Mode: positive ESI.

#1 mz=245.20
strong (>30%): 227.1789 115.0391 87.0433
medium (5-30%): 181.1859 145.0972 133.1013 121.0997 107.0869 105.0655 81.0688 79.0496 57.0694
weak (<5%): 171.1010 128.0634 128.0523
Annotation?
Likely inorganic or metal-containing ion. This scan alone may not settle the call. Retention 843 s.

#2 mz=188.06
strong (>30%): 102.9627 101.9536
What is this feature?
Likely inorganic or metal-containing ion. This scan alone may not settle the call. Retention 844 s.

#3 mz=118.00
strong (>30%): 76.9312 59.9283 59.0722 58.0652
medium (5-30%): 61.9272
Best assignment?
Likely inorganic or metal-containing ion. This scan alone may not settle the call. Retention 845 s.

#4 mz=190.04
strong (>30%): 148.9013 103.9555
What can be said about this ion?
Likely inorganic or metal-containing ion. This scan alone may not settle the call. Retention 846 s.

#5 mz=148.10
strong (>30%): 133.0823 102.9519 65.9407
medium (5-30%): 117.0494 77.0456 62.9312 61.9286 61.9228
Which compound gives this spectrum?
Likely inorganic or metal-containing ion. This scan alone may not settle the call. Retention 847 s.

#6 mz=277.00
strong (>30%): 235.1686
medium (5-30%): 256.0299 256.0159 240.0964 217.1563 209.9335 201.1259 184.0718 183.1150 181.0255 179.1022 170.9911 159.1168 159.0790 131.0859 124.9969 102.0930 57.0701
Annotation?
Low-mass fragments fit 57.0701 C4H9+. No confident formula. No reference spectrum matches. Retention 852 s.

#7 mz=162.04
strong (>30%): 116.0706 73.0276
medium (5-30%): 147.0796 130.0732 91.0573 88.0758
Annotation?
No confident formula. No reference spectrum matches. Retention 853 s.

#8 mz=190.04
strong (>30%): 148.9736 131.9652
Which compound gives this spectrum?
Likely inorganic or metal-containing ion. This scan alone may not settle the call. Retention 853 s.

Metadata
Organism: Mus musculus
Mass spectrometer: ABI Sciex 5600 TripleTOF
Study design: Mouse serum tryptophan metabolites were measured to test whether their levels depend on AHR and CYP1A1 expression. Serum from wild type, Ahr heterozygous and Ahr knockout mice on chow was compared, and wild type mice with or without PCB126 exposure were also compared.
Sample metadata: material: serum; genotype: wild type; treatment: untreated control; chromatography: Reversed phase; ACQUITY UPLC BEH C18 (100 x 2.1mm,1.7um)
Data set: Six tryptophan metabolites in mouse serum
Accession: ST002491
